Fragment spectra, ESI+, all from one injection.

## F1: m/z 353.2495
(131.0871 75)[C10H11+] (133.1020 66)[C10H13+] (145.1030 96)[C11H13+] (157.1024 66)[C12H13+] (159.1177 65)[C12H15+] (185.1337 57)[C14H17+] (187.1493 49)[C14H19+] (213.1649 100)[C16H21+] (227.1469 59) (353.2512 77)[C24H33O2+ (precursor)]
Interpretation: The ion is C24H33O2+. Class: Steroids and steroid derivatives. A better scan would help confirm this. (p = 0.98). Eluted at 4.5 min.

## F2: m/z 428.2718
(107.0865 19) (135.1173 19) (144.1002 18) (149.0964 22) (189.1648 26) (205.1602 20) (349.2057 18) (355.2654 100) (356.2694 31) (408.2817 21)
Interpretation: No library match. No confident formula. Fragments with one fitting formula: 107.0865 C8H11+. Eluted at 4.6 min.

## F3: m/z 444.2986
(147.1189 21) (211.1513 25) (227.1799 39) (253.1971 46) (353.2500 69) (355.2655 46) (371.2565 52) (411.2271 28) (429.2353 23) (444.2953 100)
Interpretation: Tentative composition C23H42NO7+. A better scan would help confirm this. Eluted at 4.7 min.

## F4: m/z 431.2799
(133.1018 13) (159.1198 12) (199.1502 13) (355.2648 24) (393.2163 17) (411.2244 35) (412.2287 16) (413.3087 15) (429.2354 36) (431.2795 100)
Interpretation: Tentative composition C24H40NaO5+. Eluted at 4.7 min.

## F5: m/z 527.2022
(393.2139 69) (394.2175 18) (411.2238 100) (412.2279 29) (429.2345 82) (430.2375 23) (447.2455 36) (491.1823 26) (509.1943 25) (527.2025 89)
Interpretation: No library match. No confident formula. Losses from the precursor: H2O to 509.1943, 2 H2O to 491.1823, SO3 to 447.2455. Eluted at 4.7 min.

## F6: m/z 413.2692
(85.0291 6)[C4H5O2+] (97.1029 7)[C7H13+] (107.0862 5)[C8H11+] (122.0264 6) (125.0937 9)[C6H14NaO+] (133.1009 7) (161.1334 5)[C12H17+] (230.1225 14) (411.2620 6) (413.2712 100)[C24H38NaO4+ (precursor)]
Interpretation: Likely formula C24H38O4 ([M+Na]+, ion C24H38NaO4+). Class: Steroids and steroid derivatives. This ion alone may not settle the call. (p = 0.87). Eluted at 4.8 min.

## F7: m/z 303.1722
(148.0774 23)[C9H10NO+] (166.0865 26)[C9H12NO2+] (215.1198 16)[C13H15N2O+ (loss of C4H8O2)] (228.1268 15) (230.1416 25) (231.1461 10) (243.1510 100)[C15H19N2O+ (loss of C2H4O2)] (244.1542 18) (274.1352 9) (303.1724 31)[C17H23N2O3+ (precursor)]
Interpretation: [M+H]+ of C17H22N2O3; a weak lead is CCC1=C(C)C(=O)NC1=Cc1[nH]c(C)c(CCC(=O)O)c1C or something close to it. Class: Tetrapyrroles and derivatives. (p = 0.51). Eluted at 4.8 min.
Ranked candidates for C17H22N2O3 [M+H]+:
  CCC1=C(C)C(=O)NC1=Cc1[nH]c(C)c(CCC(=O)O)c1C (10%)
  CCC1=C(CC)C(=Cc2[nH]cc(CCC(=O)O)c2C)NC1=O (4%)
  CCC1=C(C)C(=O)NC1=Cc1cc(C)c(CCCC(=O)O)[nH]1 (3%)
  other (83%)

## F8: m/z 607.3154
(180.1038 100)[C10H14NO2+] (181.1057 11) (287.1424 18) (301.1542 15) (303.1380 9) (303.1740 36) (304.1738 10) (305.1532 21) (346.1585 11)[C21H20N3O2+] (359.1590 10)
Interpretation: Tentative composition C33H43N4O7+. Class: Tetrapyrroles and derivatives. (p = 0.82). Eluted at 4.8 min.

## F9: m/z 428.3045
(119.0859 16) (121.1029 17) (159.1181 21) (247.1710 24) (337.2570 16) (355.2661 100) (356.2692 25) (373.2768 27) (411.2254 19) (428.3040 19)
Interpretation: The ion is C23H42NO6+. A better scan would help confirm this. Some main peaks are unassigned, so the spectrum may be mixed. Eluted at 4.8 min.

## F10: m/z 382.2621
(85.0293 21)[C4H5O2+] (91.0540 5)[C7H7+] (95.0874 6)[C7H11+] (109.1037 6) (119.0866 9)[C9H11+] (144.1037 12)[C7H14NO2+] (161.1335 11)[C12H17+] (232.1203 100)[C10H18NO5+] (233.1241 8) (382.2592 22)[C21H36NO5+ (precursor)]
Interpretation: Likely formula C21H35NO5 ([M+H]+, ion C21H36NO5+). Class: Fatty Acyls. (p = 0.76). Eluted at 4.8 min.

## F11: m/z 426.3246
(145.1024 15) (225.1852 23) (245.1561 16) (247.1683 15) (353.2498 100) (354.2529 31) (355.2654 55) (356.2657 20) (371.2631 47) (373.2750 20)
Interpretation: The ion is C24H44NO5+. Eluted at 4.8 min.

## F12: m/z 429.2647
(211.1488 5) (249.1876 5)[C16H25O2+] (335.2394 12) (336.2426 5) (353.2495 23) (354.2543 11) (371.2605 6) (409.2060 11) (427.2204 31) (429.2649 100)[C24H38NaO5+ (precursor)]
Interpretation: The ion is C24H38NaO5+. Class: Steroids and steroid derivatives. (p = 1.00). Eluted at 4.9 min.

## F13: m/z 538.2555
(86.0986 3) (447.2335 5) (448.2596 3) (502.2391 10) (503.2632 5) (520.2425 25)[C30H32F2N3O3+ (loss of H2O)] (521.2562 7) (522.2572 4) (535.3560 5) (538.2538 100)[C30H34F2N3O4+ (precursor)]
Interpretation: Tentative composition C30H34F2N3O4+. A better scan would help confirm this. (p = 0.78). Eluted at 5.0 min.
Ranked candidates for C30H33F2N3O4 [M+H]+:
  CC(C)(O)c1ccc(CN2CCC(c3ccc4ncc(C5CCC(=O)NC5=O)cc4c3F)C(C)(O)C2)cc1F (23%)
  Cc1cccc(C(F)F)c1Oc1ccc(C(C)(C)O)cc1-c1cn(C)c(=O)c2[nH]c(C(=O)NC(C)(C)C)cc12 (5%)
  other (72%)

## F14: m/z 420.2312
(105.0701 5)[C8H9+] (130.0654 18)[C9H8N+] (166.0880 42)[C9H12NO2+] (180.1044 9)[C10H14NO2+] (183.1194 4)[C14H15+] (295.1476 100) (296.1505 30) (353.2515 14) (369.2487 4) (371.2576 10)
Interpretation: Tentative composition C25H30N3O3+. (p = 0.61). Eluted at 5.1 min.

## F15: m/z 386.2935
(81.0710 17)[C6H9+] (83.0865 11)[C6H11+] (85.0292 10)[C4H5O2+] (95.0865 75)[C7H11+] (109.1022 75)[C8H13+] (123.1181 17)[C9H15+] (144.1033 17)[C7H14NO2+] (165.1652 30)[C12H21+] (183.1758 38)[C12H23O+] (386.2934 100)[C21H40NO5+ (precursor)]
Interpretation: Likely formula C21H39NO5 ([M+H]+, ion C21H40NO5+). (p = 0.85). Eluted at 5.3 min.

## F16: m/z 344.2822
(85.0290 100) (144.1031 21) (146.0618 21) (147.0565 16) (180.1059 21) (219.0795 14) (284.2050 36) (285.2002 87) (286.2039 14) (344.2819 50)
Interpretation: The ion is C19H38NO4+. Some main peaks are unassigned, so the spectrum may be mixed. Eluted at 5.3 min.

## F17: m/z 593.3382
(124.0770 6)[C7H10NO+] (180.1036 100)[C10H14NO2+] (181.1067 12) (303.1728 56) (304.1760 10) (343.1686 11) (344.1751 8)[C22H22N3O+] (468.2523 9) (469.2570 3)
Interpretation: [M+H]+ of C33H44N4O6; best candidate, uncertain: Urobilinogen, CCC1=C(C)C(Cc2[nH]c(Cc3[nH]c(CC4NC(=O)C(C)=C4CC)c(C)c3CCC(=O)O)c(CCC(=O)O)c2C)NC1=O. Class: Tetrapyrroles and derivatives. (p = 0.65). Eluted at 5.4 min.
Ranked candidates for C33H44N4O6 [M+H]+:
  Urobilinogen, CCC1=C(C)C(Cc2[nH]c(Cc3[nH]c(CC4NC(=O)C(C)=C4CC)c(C)c3CCC(=O)O)c(CCC(=O)O)c2C)NC1=O (65%)
  CCC1=C(C)C(Cc2[nH]c(Cc3[nH]c(CC4NC(=O)C(CC)=C4C)c(C)c3CCC(=O)O)c(CCC(=O)O)c2C)NC1=O (6%)
  other (29%)

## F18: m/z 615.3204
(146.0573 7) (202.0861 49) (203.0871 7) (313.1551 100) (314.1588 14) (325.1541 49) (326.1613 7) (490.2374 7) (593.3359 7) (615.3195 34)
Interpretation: [M+Na]+ of C33H44N4O6, probably Urobilinogen, CCC1=C(C)C(Cc2[nH]c(Cc3[nH]c(CC4NC(=O)C(C)=C4CC)c(C)c3CCC(=O)O)c(CCC(=O)O)c2C)NC1=O. Class: Tetrapyrroles and derivatives. (p = 0.71). Eluted at 5.4 min.
Ranked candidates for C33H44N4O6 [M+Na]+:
  Urobilinogen, CCC1=C(C)C(Cc2[nH]c(Cc3[nH]c(CC4NC(=O)C(C)=C4CC)c(C)c3CCC(=O)O)c(CCC(=O)O)c2C)NC1=O (71%)
  CCC1=C(C)C(Cc2[nH]c(Cc3[nH]c(CC4NC(=O)C(CC)=C4C)c(C)c3CCC(=O)O)c(CCC(=O)O)c2C)NC1=O (8%)
  other (21%)

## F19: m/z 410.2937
(91.0560 10)[C7H7+] (93.0707 11)[C7H9+] (109.1018 26)[C8H13+] (119.0864 23)[C9H11+] (133.1030 18)[C10H13+] (144.1038 17)[C7H14NO2+] (147.1182 10)[C11H15+] (163.1490 11)[C12H19+] (189.1654 51)[C14H21+] (410.2935 100)[C23H40NO5+ (precursor)]
Interpretation: Likely formula C23H39NO5 ([M+H]+, ion C23H40NO5+). (p = 0.82). Eluted at 5.4 min.

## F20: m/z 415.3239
(107.0863 33)[C8H11+] (109.1021 26)[C8H13+] (121.1026 22)[C9H13+] (133.1017 38)[C10H13+] (147.1182 31)[C11H15+] (149.1330 23)[C11H17+] (161.1336 33)[C12H17+] (201.1669 26) (289.2198 25)[C19H29O2+] (357.2824 100)[C24H37O2+ (loss of C3H6O)]
Interpretation: [M+H-2H2O]+ of C27H46O5; a weak lead is CC(CCC(=O)OCCCO)C1CCC2C3CCC4CC(O)CCC4(C)C3CC(O)C12C or something close to it. Class: Steroids and steroid derivatives. (p = 0.62). Eluted at 5.6 min.
Ranked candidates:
  CC(CCC(=O)OCCCO)C1CCC2C3CCC4CC(O)CCC4(C)C3CC(O)C12C as [M+H-2H2O]+ (31%)
  CC(CCC(=O)OCCCO)C1CCC2C3C(O)CC4CC(O)CCC4(C)C3CCC12C as [M+H-2H2O]+ (14%)
  C=CCOC(=O)CCC(C)C1CCC2C3CCC4CC(O)CCC4(C)C3CC(O)C12C as [M+H-H2O]+ (7%)
  COCCOC(=O)CCC(C)C1CCC2C3CCC4CC(O)CCC4(C)C3CC(O)C12C as [M+H-2H2O]+ (3%)
  other (45%)

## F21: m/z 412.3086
(119.0865 15)[C9H11+] (121.1029 20)[C9H13+] (133.1031 19)[C10H13+] (135.1173 19)[C10H15+] (147.1174 15)[C11H15+] (161.1346 19)[C12H17+] (175.1499 16)[C13H19+] (261.1867 16) (357.2816 100) (412.3095 27)[C23H42NO5+ (precursor)]
Interpretation: Tentative composition C23H42NO5+. A better scan would help confirm this. (p = 0.87). Eluted at 5.6 min.

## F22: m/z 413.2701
(85.0287 5)[C4H5O2+] (95.0879 5) (107.0855 3)[C8H11+] (109.1020 6)[C8H13+] (121.1017 8)[C9H13+] (135.1184 3)[C10H15+] (144.1036 4) (191.1806 8)[C14H23+] (209.1926 3)[C14H25O+] (413.2699 100)[C24H38NaO4+ (precursor)]
Interpretation: [M+Na]+ of C24H38O4; a weak lead is 12-Ketolithocholic acid, CC(CCC(=O)O)C1CCC2C3CCC4CC(O)CCC4(C)C3CC(=O)C12C or something close to it. Class: Steroids and steroid derivatives. (p = 0.64). Eluted at 5.7 min.
Ranked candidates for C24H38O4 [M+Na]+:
  12-Ketolithocholic acid, CC(CCC(=O)O)C1CCC2C3CCC4CC(O)CCC4(C)C3CC(=O)C12C (46%)
  CC(CCC(=O)O)C1CCC2C3CC(=O)C4CC(O)CCC4(C)C3CCC12C (6%)
  3a,7k-chenodeoxy-cholic-acid, CC(CCC(=O)O)C1CCC2C3C(=O)CC4CC(O)CCC4(C)C3CCC12C (5%)
  7beta-Hydroxy-12-oxo-5beta-cholan-24-oic Acid, CC(CCC(=O)O)C1CCC2C3C(O)CC4CCCCC4(C)C3CC(=O)C12C (4%)
  3beta-Hydroxy-11-oxo-5beta-cholan-24-oic Acid, CC(CCC(=O)O)C1CCC2C3CCC4CC(O)CCC4(C)C3C(=O)CC12C (4%)
  other (35%)

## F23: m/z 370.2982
(85.0297 100)[C4H5O2+] (107.0863 19)[C8H11+] (119.0860 22)[C9H11+] (133.1024 27)[C10H13+] (145.1025 26)[C11H13+] (159.1187 30)[C12H15+] (268.2662 67)[C17H34NO+] (313.2410 24) (337.2547 22) (355.2657 98)
Interpretation: Likely the lipid CAR 14:1 (C21H40NO4, [M]+). (p = 0.73). Eluted at 5.8 min.

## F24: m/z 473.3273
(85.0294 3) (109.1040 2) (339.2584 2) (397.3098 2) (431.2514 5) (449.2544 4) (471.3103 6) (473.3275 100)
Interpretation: Tentative composition C27H46NaO5+. Eluted at 6.1 min.

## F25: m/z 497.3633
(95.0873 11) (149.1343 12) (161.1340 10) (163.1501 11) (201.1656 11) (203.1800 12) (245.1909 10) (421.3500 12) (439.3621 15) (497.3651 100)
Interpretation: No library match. Formula candidates: C32H49O4+ 0.31. Fragments with one fitting formula: 163.1501 C12H19+, 149.1343 C11H17+, 95.0873 C7H11+. Eluted at 6.4 min.

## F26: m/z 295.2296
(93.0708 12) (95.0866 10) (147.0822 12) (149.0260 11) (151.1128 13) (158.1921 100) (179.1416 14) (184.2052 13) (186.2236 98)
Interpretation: Tentative composition C18H31O3+. A better scan would help confirm this. Some main peaks are unassigned, so the spectrum may be mixed. Eluted at 6.7 min.

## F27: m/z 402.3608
(240.9485 4) (283.2654 100)[C18H35O2+] (284.2696 38) (311.2994 7) (402.3571 8)[C23H48NO4+ (precursor)]
Interpretation: The ion is C23H48NO4+. A better scan would help confirm this. (p = 0.95). Eluted at 6.7 min.

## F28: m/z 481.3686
(107.0866 19)[C8H11+] (149.1340 17)[C11H17+] (161.1345 23)[C12H17+] (163.1501 47)[C12H19+] (175.1492 21)[C13H19+] (203.1799 31) (215.1800 25) (229.1961 18) (423.3649 32) (481.3686 100)[C30H50NaO3+ (precursor)]
Interpretation: Likely formula C30H50O3 ([M+Na]+, ion C30H50NaO3+). (p = 0.87). Eluted at 7.3 min.

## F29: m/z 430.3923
(165.0910 5)[C10H13O2+] (311.2973 100)[C20H39O2+] (312.3002 19) (313.3051 5) (430.3920 17)[C25H52NO4+ (precursor)]
Interpretation: [M]+ of C25H52NO4; a weak lead is bis(2-hydroxyethyl)-methyl-(2-octadecanoyloxyethyl)azanium, CCCCCCCCCCCCCCCCCC(=O)OCC[N+](C)(CCO)CCO or something close to it. (p = 0.62). Eluted at 7.4 min.
Ranked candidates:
  bis(2-hydroxyethyl)-methyl-(2-octadecanoyloxyethyl)azanium, CCCCCCCCCCCCCCCCCC(=O)OCC[N+](C)(CCO)CCO as [M]+ (62%)
  2-(2-prop-2-enoxyethoxy)ethyl octadecanoate, C=CCOCCOCCOC(=O)CCCCCCCCCCCCCCCCC as [M+NH4]+ (4%)
  2-[2-[2-(methylamino)ethoxy]ethoxy]ethyl octadecanoate, CCCCCCCCCCCCCCCCCC(=O)OCCOCCOCCNC as [M+H]+ (3%)
  other (31%)

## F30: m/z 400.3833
(115.9661 7) (309.2845 5) (311.2982 100)[C20H39O2+ (loss of C4H11NO)] (312.2990 27) (400.3852 11)
Interpretation: Tentative composition C24H50NO3+. (p = 0.90). Eluted at 7.5 min.
Ranked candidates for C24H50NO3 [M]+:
  2-hydroxyethyl-dimethyl-(2-octadecanoyloxyethyl)azanium, CCCCCCCCCCCCCCCCCC(=O)OCC[N+](C)(C)CCO (42%)
  other (58%)

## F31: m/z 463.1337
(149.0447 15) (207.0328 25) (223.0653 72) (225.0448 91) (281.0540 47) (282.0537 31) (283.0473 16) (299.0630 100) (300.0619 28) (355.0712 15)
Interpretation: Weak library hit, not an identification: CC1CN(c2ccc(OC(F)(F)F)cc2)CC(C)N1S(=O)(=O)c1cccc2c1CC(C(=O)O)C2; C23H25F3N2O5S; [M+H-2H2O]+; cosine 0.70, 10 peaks. No confident formula. Eluted at 7.7 min.

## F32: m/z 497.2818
(115.9654 5) (441.2195 47)[C24H35NaO4P+ (loss of C4H8)] (442.2209 4) (497.2817 100)[C28H43NaO4P+ (precursor)]
Interpretation: [M+Na]+ of C28H43O4P; best candidate, uncertain: bis(2,4-ditert-butylphenyl) hydrogen phosphate, CC(C)(C)c1ccc(OP(=O)(O)Oc2ccc(C(C)(C)C)cc2C(C)(C)C)c(C(C)(C)C)c1. Class: Organic phosphoric acids and derivatives. This ion alone may not settle the call. (p = 0.54). Eluted at 8.3 min.

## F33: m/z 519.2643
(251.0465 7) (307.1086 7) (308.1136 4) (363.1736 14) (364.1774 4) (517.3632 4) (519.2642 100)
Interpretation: Tentative composition C24H40N4NaO5S+. This ion alone may not settle the call. (p = 0.67). Eluted at 8.3 min.

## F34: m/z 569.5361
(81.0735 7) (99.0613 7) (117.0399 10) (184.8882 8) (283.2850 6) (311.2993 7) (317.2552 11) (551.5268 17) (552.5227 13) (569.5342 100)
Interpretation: Tentative composition C39H69O2+. A better scan would help confirm this. Eluted at 8.4 min.

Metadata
Source: Acinonyx jubatus
Mass spectrometer: maXis
This injection: treatment: Special Beef diet; material: feces; health: healthy
Project: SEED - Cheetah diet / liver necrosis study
